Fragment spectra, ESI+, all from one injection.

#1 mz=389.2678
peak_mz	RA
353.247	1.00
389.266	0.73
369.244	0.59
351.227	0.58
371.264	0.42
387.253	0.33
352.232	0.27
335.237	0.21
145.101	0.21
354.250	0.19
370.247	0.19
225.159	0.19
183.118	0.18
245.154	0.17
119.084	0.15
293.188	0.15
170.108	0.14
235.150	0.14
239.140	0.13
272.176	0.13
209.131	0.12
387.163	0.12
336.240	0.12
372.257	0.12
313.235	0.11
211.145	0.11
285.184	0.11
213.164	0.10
Likely formula C24H36O4 ([M+H]+, ion C24H37O4+). tR 4.5 min.

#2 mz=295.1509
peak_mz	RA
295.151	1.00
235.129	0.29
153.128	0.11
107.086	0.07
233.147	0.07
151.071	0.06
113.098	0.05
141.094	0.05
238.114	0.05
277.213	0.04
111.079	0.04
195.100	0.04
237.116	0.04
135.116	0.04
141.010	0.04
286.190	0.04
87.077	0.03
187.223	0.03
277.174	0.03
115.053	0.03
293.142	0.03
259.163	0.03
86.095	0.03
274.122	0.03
Ion formula probably C14H24NaO5+. A better scan would help confirm this. tR 4.5 min.

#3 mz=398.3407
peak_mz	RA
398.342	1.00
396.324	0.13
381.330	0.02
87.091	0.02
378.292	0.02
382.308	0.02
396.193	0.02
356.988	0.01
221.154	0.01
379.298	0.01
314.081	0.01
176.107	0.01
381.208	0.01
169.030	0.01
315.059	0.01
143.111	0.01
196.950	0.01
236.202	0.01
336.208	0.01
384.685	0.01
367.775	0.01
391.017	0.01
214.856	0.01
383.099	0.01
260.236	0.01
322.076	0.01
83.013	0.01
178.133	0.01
Ion formula probably C27H44NO+. tR 4.5 min.

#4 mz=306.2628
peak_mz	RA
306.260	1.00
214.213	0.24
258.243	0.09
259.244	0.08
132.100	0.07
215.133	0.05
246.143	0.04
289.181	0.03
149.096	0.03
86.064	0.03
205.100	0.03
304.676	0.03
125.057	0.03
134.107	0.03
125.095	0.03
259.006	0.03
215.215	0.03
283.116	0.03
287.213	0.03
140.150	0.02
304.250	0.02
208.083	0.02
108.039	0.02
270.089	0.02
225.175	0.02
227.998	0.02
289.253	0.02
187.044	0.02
Ion formula probably C16H36NO4+. A better scan would help confirm this. tR 4.6 min.

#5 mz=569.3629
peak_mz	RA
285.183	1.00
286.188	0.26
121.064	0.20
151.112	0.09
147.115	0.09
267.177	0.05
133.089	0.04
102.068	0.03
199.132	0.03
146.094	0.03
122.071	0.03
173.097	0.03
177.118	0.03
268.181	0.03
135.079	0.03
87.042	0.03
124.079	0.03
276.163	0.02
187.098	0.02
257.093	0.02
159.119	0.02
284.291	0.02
Tentatively Androsta-1,4-Dien-3,17-Dione, CC12C=CC(=O)C=C1CCC1C2CCC2(C)C(=O)CCC12 or a related isomer (C19H24O2, [2M+H]+). This ion alone may not settle the call. tR 4.6 min.
Assigned peaks: m/z 121.064 C8H9O+ | m/z 147.115 C11H15+ | m/z 285.183 C19H25O2+

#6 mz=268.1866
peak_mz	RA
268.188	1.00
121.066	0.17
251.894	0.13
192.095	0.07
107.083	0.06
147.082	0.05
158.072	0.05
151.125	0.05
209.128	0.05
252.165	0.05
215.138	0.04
Ion formula probably C13H27NNaO3+. This ion alone may not settle the call. tR 4.6 min.

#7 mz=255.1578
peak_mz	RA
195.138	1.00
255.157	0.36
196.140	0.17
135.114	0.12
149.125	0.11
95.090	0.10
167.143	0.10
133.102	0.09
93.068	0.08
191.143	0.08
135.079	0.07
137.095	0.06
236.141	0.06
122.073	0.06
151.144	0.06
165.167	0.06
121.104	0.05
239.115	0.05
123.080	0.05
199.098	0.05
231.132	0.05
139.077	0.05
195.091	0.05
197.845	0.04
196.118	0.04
The ion is C12H24NaO4+. A better scan would help confirm this. tR 4.6 min.
Assigned peaks: m/z 123.080 C8H11O+ loss of C4H13NaO3 | m/z 135.079 C9H11O+ loss of C3H13NaO3 | m/z 137.095 C9H13O+ loss of C3H11NaO3 | m/z 195.138 C12H19O2+ loss of H5NaO2 | m/z 255.157 precursor

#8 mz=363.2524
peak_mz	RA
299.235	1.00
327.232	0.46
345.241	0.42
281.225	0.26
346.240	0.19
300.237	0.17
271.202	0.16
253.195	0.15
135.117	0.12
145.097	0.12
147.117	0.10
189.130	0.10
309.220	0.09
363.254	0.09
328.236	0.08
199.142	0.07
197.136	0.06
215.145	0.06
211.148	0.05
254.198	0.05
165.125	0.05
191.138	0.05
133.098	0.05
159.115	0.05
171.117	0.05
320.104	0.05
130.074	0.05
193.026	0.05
Likely formula C22H34O4 ([M+H]+, ion C22H35O4+). tR 4.6 min.
Assigned peaks: m/z 135.117 C10H15+ | m/z 171.117 C13H15+ loss of C9H20O4 | m/z 253.195 C19H25+ loss of C3H10O4 | m/z 281.225 C21H29+ loss of CH6O4 | m/z 299.235 C21H31O+ loss of CH2O2 + H2O | m/z 309.220 C22H29O+ loss of 3 H2O | m/z 327.232 C22H31O2+ loss of 2 H2O | m/z 345.241 C22H33O3+ loss of H2O | m/z 363.254 precursor

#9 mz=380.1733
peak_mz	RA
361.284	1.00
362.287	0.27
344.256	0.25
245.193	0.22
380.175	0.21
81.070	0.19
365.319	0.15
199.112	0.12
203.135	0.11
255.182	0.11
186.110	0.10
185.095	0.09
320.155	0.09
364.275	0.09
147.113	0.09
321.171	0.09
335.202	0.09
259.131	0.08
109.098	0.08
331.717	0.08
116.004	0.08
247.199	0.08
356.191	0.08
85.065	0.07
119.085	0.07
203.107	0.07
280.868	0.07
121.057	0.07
By mass alone: 119.085 C9H11+, 85.065 C5H9O+, 81.070 C6H9+. tR 4.7 min.

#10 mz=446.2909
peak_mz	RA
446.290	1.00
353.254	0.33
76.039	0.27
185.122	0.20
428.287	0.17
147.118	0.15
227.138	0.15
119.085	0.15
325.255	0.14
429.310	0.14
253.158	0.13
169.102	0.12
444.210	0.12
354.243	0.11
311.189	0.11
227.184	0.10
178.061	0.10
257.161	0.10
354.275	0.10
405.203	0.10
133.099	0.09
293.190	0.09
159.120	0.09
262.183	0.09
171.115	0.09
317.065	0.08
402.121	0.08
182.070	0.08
Ion formula probably C26H40NO5+. tR 4.7 min.

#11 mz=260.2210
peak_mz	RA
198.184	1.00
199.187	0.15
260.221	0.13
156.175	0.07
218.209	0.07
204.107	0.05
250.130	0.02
Likely formula C14H29NO3 ([M+H]+, ion C14H30NO3+). A better scan would help confirm this. tR 4.7 min.
Assigned peaks: m/z 198.184 C12H24NO+ loss of C2H6O2 | m/z 218.209 C12H28NO2+ loss of C2H2O | m/z 260.221 precursor
Candidates for C14H29NO3 [M+H]+, with the chance of each: N-[2-(2-hydroxyethoxy)ethyl]decanamide, CCCCCCCCCC(=O)NCCOCCO, p=0.14 | N-[2-(2-hydroxyethoxy)ethyl]-N-octylacetamide, CCCCCCCCN(CCOCCO)C(C)=O, p=0.05 | N-[3-(2-hydroxyethoxy)propyl]nonanamide, CCCCCCCCC(=O)NCCCOCCO, p=0.04 | none of these, p=0.77

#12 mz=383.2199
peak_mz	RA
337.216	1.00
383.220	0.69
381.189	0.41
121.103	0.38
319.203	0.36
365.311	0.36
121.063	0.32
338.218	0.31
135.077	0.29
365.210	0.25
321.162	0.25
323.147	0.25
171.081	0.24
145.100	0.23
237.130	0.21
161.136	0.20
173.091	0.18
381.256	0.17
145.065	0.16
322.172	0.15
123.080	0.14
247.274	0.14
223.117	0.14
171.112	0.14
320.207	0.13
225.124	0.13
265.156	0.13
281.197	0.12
Ion formula probably C24H31O4+. A better scan would help confirm this. tR 4.7 min.

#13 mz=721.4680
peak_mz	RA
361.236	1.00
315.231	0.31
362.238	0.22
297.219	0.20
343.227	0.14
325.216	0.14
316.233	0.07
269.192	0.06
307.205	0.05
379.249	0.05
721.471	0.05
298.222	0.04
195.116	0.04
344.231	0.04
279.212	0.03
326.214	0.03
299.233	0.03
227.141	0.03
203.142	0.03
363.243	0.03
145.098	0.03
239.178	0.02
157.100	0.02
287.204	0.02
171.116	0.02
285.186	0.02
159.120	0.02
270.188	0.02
Ion formula probably C44H65O8+. tR 4.7 min.
Assigned peaks: m/z 195.116 C15H15+ | m/z 297.219 C21H29O+ | m/z 307.205 C22H27O+ | m/z 315.231 C21H31O2+ | m/z 325.216 C22H29O2+ | m/z 343.227 C22H31O3+ | m/z 361.236 C22H33O4+ | m/z 721.471 precursor

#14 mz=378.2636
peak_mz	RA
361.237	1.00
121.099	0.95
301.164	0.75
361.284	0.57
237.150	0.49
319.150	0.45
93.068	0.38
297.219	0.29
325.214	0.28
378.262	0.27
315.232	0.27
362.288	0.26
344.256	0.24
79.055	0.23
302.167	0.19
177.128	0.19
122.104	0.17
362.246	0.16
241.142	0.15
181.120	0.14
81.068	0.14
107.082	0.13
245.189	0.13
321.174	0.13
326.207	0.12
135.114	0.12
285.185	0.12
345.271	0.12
The ion is C22H36NO4+. Some main peaks are unassigned, so the spectrum may be mixed. tR 4.7 min.

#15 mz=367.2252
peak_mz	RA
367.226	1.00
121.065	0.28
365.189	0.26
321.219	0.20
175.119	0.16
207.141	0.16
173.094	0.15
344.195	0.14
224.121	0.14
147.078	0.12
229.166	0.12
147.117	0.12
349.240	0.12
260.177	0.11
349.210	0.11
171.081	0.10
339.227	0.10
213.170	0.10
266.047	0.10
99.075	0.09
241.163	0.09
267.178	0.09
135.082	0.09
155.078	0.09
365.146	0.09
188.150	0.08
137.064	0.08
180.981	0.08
Ion formula probably C24H31O3+. A better scan would help confirm this. tR 4.7 min.

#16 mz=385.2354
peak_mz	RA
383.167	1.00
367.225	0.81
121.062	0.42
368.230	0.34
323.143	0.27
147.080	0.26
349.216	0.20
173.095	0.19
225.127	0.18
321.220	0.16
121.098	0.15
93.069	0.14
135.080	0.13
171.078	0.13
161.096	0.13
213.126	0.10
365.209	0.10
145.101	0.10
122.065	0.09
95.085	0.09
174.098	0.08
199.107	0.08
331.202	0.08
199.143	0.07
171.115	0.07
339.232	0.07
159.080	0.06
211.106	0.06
Likely formula C24H32O4 ([M+H]+, ion C24H33O4+). tR 4.7 min.

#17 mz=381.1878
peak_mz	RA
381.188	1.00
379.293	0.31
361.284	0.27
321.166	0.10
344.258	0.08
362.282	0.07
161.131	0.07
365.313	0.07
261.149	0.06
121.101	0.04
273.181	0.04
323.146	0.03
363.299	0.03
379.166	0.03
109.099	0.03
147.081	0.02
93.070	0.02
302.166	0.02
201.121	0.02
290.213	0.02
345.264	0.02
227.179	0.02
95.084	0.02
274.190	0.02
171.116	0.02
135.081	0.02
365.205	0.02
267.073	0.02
Likely formula C18H30O7 ([M+Na]+, ion C18H30NaO7+). tR 4.8 min.

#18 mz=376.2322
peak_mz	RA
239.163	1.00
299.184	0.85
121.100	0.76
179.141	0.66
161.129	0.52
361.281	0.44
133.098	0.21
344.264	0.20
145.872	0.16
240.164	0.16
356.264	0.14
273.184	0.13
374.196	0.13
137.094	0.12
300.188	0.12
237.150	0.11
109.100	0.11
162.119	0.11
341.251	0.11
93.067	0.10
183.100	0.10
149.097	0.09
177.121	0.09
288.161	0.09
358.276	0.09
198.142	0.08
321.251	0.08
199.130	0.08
Ion formula probably C18H34NO7+. tR 4.8 min.
Assigned peaks: m/z 109.100 C8H13+ | m/z 121.100 C9H13+ | m/z 137.094 C9H13O+ | m/z 179.141 C12H19O+ loss of C6H15NO6 | m/z 183.100 C10H15O3+ loss of C8H19NO4 | m/z 239.163 C14H23O3+ loss of C4H11NO4 | m/z 299.184 C16H27O5+ loss of C2H7NO2

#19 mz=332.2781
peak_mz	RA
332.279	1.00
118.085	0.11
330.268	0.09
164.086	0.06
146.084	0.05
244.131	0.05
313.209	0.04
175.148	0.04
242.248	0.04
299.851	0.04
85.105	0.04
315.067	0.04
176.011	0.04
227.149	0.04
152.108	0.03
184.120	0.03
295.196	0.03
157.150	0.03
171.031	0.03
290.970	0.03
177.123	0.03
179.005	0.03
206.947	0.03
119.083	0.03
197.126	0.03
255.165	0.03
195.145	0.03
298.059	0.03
Ion formula probably C18H38NO4+. A better scan would help confirm this. tR 4.8 min.

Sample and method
Source: Homo sapiens
MS platform: maXis impact HD
Preparation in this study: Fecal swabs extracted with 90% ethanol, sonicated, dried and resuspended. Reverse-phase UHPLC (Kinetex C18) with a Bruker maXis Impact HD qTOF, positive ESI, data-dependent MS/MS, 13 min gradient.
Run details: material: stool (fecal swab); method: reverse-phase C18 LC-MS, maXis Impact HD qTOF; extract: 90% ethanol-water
Study: American Gut Phase 1 - Metabolomics
